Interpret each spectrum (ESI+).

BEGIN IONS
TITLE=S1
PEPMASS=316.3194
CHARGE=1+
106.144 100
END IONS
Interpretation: Best ion formula, uncertain: C19H42NO2+. A better scan would help confirm this. Much of the strong signal is not assigned to this ion. RT 11.2 min.

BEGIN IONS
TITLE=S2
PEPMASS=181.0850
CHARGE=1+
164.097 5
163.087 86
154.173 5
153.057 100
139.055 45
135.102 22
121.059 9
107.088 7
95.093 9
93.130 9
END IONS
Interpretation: Best ion formula, uncertain: C10H13O3+. A better scan would help confirm this. Much of the strong signal is not assigned to this ion. RT 11.2 min.

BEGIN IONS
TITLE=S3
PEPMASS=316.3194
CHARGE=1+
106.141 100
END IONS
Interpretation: Best ion formula, uncertain: C19H42NO2+. A better scan would help confirm this. Much of the strong signal is not assigned to this ion. RT 11.2 min.

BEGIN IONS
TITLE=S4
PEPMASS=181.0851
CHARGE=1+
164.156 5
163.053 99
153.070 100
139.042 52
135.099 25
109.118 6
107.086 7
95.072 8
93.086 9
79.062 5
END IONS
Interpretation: Best ion formula, uncertain: C10H13O3+. A better scan would help confirm this. Much of the strong signal is not assigned to this ion. RT 11.3 min.

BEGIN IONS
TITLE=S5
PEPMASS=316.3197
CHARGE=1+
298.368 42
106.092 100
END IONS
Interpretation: Best ion formula, uncertain: C19H42NO2+. A better scan would help confirm this. Much of the strong signal is not assigned to this ion. RT 11.3 min.

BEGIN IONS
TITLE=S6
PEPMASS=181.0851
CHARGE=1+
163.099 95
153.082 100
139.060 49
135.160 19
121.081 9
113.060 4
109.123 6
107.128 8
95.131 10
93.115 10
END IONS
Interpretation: Best ion formula, uncertain: C10H13O3+. A better scan would help confirm this. Much of the strong signal is not assigned to this ion. RT 11.3 min.

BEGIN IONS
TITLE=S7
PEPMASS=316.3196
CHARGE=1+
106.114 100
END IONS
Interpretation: Best ion formula, uncertain: C19H42NO2+. A better scan would help confirm this. Much of the strong signal is not assigned to this ion. RT 11.3 min.

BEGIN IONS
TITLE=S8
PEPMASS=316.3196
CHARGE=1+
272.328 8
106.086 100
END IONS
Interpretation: Best ion formula, uncertain: C19H42NO2+. A better scan would help confirm this. RT 11.3 min.

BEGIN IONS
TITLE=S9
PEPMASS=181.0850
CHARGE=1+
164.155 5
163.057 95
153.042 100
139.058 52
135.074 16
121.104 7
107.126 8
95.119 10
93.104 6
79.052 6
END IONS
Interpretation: Best ion formula, uncertain: C10H13O3+. A better scan would help confirm this. Much of the strong signal is not assigned to this ion. RT 11.3 min.

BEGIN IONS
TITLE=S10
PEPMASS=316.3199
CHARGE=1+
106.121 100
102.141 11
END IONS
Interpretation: Best ion formula, uncertain: C19H42NO2+. A better scan would help confirm this. Much of the strong signal is not assigned to this ion. RT 11.3 min.

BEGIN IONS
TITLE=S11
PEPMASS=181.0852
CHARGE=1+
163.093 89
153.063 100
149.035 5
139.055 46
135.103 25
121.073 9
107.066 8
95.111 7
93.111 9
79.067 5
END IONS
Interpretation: Best ion formula, uncertain: C10H13O3+. A better scan would help confirm this. Much of the strong signal is not assigned to this ion. RT 11.3 min.

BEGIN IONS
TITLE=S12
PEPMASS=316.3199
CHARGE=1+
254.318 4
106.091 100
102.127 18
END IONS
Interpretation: Best ion formula, uncertain: C19H42NO2+. Much of the strong signal is not assigned to this ion. RT 11.3 min.

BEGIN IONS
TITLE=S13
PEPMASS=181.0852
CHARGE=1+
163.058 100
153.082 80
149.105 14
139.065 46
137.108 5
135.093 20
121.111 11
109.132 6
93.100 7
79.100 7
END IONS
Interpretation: Best ion formula, uncertain: C10H13O3+. A better scan would help confirm this. Much of the strong signal is not assigned to this ion. RT 11.3 min.

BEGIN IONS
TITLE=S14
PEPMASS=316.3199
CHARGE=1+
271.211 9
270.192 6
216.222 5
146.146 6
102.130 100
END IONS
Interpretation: Best ion formula, uncertain: C19H42NO2+. A better scan would help confirm this. Much of the strong signal is not assigned to this ion. RT 11.3 min.

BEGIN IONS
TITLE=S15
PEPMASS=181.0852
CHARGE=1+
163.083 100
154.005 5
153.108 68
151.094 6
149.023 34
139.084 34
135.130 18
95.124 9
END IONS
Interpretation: Best ion formula, uncertain: C10H13O3+. A better scan would help confirm this. Much of the strong signal is not assigned to this ion. RT 11.3 min.

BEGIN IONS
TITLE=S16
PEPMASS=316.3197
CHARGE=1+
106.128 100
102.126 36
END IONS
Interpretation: Best ion formula, uncertain: C19H42NO2+. A better scan would help confirm this. Much of the strong signal is not assigned to this ion. RT 11.3 min.

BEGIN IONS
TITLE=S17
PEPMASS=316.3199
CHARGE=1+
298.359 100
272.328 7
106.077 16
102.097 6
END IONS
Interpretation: Best ion formula, uncertain: C19H42NO2+. A better scan would help confirm this. Much of the strong signal is not assigned to this ion. RT 11.4 min.

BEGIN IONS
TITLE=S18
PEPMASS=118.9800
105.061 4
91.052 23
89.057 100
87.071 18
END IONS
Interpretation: Likely inorganic or metal-containing ion. A better scan would help confirm this. RT 11.4 min.

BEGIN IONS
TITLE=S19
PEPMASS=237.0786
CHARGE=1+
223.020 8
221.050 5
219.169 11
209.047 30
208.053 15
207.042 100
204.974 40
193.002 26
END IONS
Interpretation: Likely siloxane background ion. A better scan would help confirm this. RT 11.4 min.

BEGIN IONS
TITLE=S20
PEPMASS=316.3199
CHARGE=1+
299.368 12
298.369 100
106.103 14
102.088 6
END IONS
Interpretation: Best ion formula, uncertain: C19H42NO2+. A better scan would help confirm this. Much of the strong signal is not assigned to this ion. RT 11.4 min.

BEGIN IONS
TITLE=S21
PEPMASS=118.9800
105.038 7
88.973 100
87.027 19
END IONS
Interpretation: Likely inorganic or metal-containing ion. A better scan would help confirm this. RT 11.4 min.

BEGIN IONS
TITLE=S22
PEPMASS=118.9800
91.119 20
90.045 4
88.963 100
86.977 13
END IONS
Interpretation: Likely inorganic or metal-containing ion. A better scan would help confirm this. RT 11.4 min.

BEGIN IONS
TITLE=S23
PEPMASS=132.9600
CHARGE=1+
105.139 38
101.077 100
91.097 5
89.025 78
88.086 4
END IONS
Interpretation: Likely inorganic or metal-containing ion. A better scan would help confirm this. RT 11.4 min.

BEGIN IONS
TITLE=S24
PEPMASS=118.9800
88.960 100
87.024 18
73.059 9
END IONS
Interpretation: Likely inorganic or metal-containing ion. A better scan would help confirm this. RT 11.4 min.

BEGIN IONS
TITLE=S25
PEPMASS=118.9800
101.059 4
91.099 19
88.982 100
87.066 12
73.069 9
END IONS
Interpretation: Likely inorganic or metal-containing ion. RT 11.4 min.

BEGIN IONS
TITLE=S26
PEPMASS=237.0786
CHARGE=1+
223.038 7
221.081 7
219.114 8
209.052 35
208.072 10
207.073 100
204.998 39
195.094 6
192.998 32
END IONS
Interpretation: Likely siloxane background ion. A better scan would help confirm this. RT 11.4 min.

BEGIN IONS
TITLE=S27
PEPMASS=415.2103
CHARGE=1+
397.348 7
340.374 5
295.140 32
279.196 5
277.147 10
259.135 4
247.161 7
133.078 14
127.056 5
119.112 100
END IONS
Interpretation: Best ion formula, uncertain: C24H31O6+. A better scan would help confirm this. Much of the strong signal is not assigned to this ion. RT 11.4 min.

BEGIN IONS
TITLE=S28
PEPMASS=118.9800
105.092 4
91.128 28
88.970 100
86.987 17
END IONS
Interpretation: Likely inorganic or metal-containing ion. A better scan would help confirm this. RT 11.4 min.

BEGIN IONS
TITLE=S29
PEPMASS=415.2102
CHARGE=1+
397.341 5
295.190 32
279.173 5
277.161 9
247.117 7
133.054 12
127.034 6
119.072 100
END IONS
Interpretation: Best ion formula, uncertain: C24H31O6+. A better scan would help confirm this. Much of the strong signal is not assigned to this ion. RT 11.5 min.

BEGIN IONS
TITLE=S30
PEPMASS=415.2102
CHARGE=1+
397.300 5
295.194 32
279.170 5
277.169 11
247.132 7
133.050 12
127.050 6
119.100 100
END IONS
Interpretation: Best ion formula, uncertain: C24H31O6+. A better scan would help confirm this. Much of the strong signal is not assigned to this ion. RT 11.5 min.

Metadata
Sample origin: Homo sapiens
Instrument: LTQ Orbitrap Velos (Thermo Scientific)
Preparation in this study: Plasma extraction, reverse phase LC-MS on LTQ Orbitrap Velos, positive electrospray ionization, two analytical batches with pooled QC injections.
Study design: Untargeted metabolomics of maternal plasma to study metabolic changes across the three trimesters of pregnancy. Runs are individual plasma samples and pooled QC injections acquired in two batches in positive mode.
Run details: material: maternal plasma
Data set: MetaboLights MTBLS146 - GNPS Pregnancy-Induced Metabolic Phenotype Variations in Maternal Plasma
